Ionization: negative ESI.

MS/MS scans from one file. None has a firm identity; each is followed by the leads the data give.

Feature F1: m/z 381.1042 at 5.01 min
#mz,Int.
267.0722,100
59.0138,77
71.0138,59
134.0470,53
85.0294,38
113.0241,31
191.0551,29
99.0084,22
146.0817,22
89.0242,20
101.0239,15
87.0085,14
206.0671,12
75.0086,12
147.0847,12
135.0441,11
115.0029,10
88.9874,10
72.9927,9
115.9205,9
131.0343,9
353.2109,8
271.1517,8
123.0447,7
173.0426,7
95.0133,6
Likely formula C14H22O12 ([M-H]-, ion C14H21O12-). Confidence 0.87.
Peak formulas, by exact mass: 267.0722: C9H15O9- (loss of C5H6O3) | 191.0551: C7H11O6- (loss of C7H10O6) | 135.0441: C8H7O2- | 131.0343: C5H7O4- | 123.0447: C7H7O2- | 115.0029: C4H3O4- | 113.0241: C5H5O3- | 101.0239: C4H5O3- | 99.0084: C4H3O3- | 95.0133: C5H3O2- | 89.0242: C3H5O3- | 88.9874: C2HO4- | 87.0085: C3H3O3- | 85.0294: C4H5O2- | 75.0086: C2H3O3- | 72.9927: C2HO3- | 71.0138: C3H3O2- | 59.0138: C2H3O2-

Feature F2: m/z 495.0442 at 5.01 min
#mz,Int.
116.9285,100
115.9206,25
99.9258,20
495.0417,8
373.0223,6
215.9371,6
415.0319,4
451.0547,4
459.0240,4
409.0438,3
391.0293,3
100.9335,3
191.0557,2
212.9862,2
Reads as inorganic or metal-containing ion. Confidence 0.65.

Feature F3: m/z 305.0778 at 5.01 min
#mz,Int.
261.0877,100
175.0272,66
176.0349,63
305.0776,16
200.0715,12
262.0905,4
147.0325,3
Ion formula probably C14H13N2O6-. Confidence 0.61.
Peak formulas, by exact mass: 305.0776: C14H13N2O6- precursor | 261.0877: C13H13N2O4- (loss of CO2) | 200.0715: C12H10NO2- (loss of C2H3NO4) | 176.0349: C9H6NO3- (loss of C5H7NO3) | 175.0272: C9H5NO3-•

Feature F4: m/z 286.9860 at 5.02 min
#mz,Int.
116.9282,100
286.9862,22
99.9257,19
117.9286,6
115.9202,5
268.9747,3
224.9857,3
Reads as inorganic or metal-containing ion. Confidence 0.80.

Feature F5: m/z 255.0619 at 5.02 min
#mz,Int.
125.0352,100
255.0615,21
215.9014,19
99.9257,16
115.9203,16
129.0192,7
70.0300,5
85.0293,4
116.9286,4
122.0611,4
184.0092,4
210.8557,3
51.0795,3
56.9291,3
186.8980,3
Candidate ion formulas, none certain: C10H11N2O6-, score 0.76. Top candidate: [M-H]- of C10H12N2O6. Under C10H11N2O6-: assigned ions: 129.0192 C5H5O4-, 125.0352 C5H5N2O2-, 122.0611 C7H8NO-, 85.0293 C4H5O2-, 70.0300 C3H4NO-.

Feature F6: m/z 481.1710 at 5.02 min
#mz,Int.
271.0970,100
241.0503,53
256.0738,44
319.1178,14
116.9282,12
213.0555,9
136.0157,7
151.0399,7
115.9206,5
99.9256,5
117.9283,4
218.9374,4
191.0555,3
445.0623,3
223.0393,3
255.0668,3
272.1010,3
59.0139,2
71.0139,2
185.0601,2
Likely formula C23H30O11 ([M-H]-, ion C23H29O11-). Likely class: Stilbenes. Confidence 0.90.
Peak formulas, by exact mass: 319.1178: C17H19O6- (loss of C6H10O5) | 271.0970: C16H15O4- | 256.0738: C15H12O4-• | 241.0503: C14H9O4- | 213.0555: C13H9O3- | 151.0399: C8H7O3-
Candidates for C23H30O11 [M-H]-, with the chance of each: COc1cc(C(CO)C(O)c2ccc(OC3OC(CO)C(O)C(O)C3O)c(OC)c2)ccc1O (0.19) | COc1cc(C(O)C(CO)c2ccc(OC3OC(CO)C(O)C(O)C3O)c(OC)c2)ccc1O (in silico) (0.07) | something else (0.74)

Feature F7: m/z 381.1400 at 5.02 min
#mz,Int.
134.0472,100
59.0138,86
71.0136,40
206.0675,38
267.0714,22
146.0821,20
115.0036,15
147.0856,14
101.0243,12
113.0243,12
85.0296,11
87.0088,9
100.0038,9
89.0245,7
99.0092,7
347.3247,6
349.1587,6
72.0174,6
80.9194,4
Likely formula C13H22O9 ([M+CH3COO]-, ion C15H25O11-). This ion alone may not settle the call. Confidence 0.82.
Peak formulas, by exact mass: 267.0714: C9H15O9- (loss of C6H10O2) | 115.0036: C4H3O4- | 113.0243: C5H5O3- | 101.0243: C4H5O3- | 99.0092: C4H3O3- | 89.0245: C3H5O3- | 87.0088: C3H3O3- | 85.0296: C4H5O2- | 71.0136: C3H3O2- | 59.0138: C2H3O2-

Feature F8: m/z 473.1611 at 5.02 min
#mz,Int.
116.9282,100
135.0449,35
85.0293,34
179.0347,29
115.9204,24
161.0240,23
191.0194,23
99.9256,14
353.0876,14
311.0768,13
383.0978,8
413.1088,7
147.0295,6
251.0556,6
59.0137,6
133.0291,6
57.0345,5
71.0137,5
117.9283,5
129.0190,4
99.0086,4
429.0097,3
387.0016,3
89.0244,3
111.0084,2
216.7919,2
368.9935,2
Likely formula C20H23N7O7 ([M-H]-, ion C20H22N7O7-). Likely class: Carboxylic acids and derivatives. What was isolated is the M+1 isotope of that ion. Confidence 0.91.

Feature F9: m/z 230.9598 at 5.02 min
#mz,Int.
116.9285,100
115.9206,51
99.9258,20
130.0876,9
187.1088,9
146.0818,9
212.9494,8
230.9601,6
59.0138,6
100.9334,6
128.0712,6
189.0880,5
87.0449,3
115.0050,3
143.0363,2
No confident match or formula.

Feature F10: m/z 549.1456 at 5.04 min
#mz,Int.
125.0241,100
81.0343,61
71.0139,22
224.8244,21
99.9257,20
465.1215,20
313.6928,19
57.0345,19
Ion formula probably C22H29O16-. Confidence 0.51.
Peak formulas, by exact mass: 125.0241: C6H5O3- | 81.0343: C5H5O- | 71.0139: C3H3O2- | 57.0345: C3H5O-

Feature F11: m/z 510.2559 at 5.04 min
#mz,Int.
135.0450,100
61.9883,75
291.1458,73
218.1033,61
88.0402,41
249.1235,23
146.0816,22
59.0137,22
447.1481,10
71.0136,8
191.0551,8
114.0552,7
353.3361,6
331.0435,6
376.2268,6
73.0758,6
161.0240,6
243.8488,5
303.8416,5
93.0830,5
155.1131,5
Small ions: 146.0816 C6H12NO3-, 88.0402 C3H6NO2-, 71.0136 C3H3O2-, 59.0137 C2H3O2-.

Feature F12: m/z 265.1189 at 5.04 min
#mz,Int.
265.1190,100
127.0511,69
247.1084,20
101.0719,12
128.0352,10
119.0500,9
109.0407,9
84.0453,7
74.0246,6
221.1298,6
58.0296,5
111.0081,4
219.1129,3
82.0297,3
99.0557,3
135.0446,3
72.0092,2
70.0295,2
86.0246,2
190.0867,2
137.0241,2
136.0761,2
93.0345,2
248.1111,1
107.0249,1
[M-H]- of C13H18N2O4; best candidate, uncertain: gamma-glutamyltyramine, NC(CCC(=O)NCCc1ccc(O)cc1)C(=O)O. Likely class: Carboxylic acids and derivatives. Confidence 0.67.
Peak formulas, by exact mass: 265.1190: C13H17N2O4- precursor | 247.1084: C13H15N2O3- (loss of H2O) | 221.1298: C12H17N2O2- (loss of CO2) | 219.1129: C12H15N2O2- (loss of CH2O2) | 128.0352: C5H6NO3- (loss of C8H11NO) | 127.0511: C5H7N2O2- (loss of C8H10O2) | 119.0500: C8H7O- (loss of C5H10N2O3) | 111.0081: C5H3O3- (loss of C8H14N2O) | 109.0407: C5H5N2O- (loss of C8H12O3) | 101.0719: C4H9N2O- (loss of C9H8O3) | 84.0453: C4H6NO- (loss of C9H11NO3) | 74.0246: C2H4NO2- (loss of C11H13NO2) | 58.0296: C2H4NO-
Candidates for C13H18N2O4 [M-H]-, with the chance of each: gamma-glutamyltyramine, NC(CCC(=O)NCCc1ccc(O)cc1)C(=O)O (0.67) | NC(CCC(=O)O)C(=O)NC1CCCc2occc21 (0.03) | something else (0.30)

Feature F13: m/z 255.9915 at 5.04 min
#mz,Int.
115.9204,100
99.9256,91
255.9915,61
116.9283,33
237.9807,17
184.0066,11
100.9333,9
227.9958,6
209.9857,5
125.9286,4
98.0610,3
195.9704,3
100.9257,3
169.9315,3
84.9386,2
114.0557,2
Reads as inorganic or metal-containing ion. Confidence 0.65.

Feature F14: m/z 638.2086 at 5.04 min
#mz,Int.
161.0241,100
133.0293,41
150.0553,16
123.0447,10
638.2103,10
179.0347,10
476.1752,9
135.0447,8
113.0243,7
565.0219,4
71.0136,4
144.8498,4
Candidate ion formulas, none certain: C29H36NO15-, score 0.80. Top candidate: [M-H]- of C29H37NO15. Under C29H36NO15-: fragment formulas: 476.1752 C20H30NO12-, 179.0347 C9H7O4-, 161.0241 C9H5O3-, 150.0553 C8H8NO2-, 135.0447 C8H7O2-, 133.0293 C8H5O2-, 123.0447 C7H7O2-, 113.0243 C5H5O3-.

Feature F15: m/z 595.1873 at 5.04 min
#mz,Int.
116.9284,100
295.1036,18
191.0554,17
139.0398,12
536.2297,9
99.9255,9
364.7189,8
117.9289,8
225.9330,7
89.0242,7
Ion formula probably C24H35O17-. This ion alone may not settle the call. Much of the strong signal is not assigned to this ion.
